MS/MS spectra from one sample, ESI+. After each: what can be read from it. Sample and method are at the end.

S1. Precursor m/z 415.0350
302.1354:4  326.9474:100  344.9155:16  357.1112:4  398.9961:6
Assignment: Reads as inorganic or metal-containing ion. A better scan would help confirm this. Estimated probability 0.78. RT = 22.7 min

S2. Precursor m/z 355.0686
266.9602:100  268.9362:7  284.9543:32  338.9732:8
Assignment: Reads as siloxane background ion. A better scan would help confirm this. Estimated probability 0.93. RT = 24.1 min

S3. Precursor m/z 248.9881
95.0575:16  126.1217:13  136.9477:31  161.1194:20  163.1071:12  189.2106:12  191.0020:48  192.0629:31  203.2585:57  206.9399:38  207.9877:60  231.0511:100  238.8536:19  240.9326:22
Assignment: No confident formula. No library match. RT = 18.5 min

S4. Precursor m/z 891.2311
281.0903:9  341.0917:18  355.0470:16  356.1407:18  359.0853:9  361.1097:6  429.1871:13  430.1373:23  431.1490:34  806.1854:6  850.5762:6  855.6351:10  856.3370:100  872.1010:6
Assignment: Ion formula probably C42H44NaO20+. Estimated probability 0.54. RT = 17.5 min.
Peaks:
  m/z 341.0917 C24H14NaO+
  m/z 361.1097 C13H22NaO10+

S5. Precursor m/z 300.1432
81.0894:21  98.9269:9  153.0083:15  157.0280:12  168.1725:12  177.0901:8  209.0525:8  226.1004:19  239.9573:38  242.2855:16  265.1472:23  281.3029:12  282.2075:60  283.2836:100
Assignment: Ion formula probably C14H22NO6+. A better scan would help confirm this. Some main peaks are unassigned, so the spectrum may be mixed. RT = 22.5 min

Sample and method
Acquired on: LTQ Velos ETD
Study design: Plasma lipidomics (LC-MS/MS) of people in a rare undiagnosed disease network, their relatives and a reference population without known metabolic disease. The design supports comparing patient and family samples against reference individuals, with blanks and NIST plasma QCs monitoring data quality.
Method: LC-MS/MS lipidomics positive mode
Run type: blank
Data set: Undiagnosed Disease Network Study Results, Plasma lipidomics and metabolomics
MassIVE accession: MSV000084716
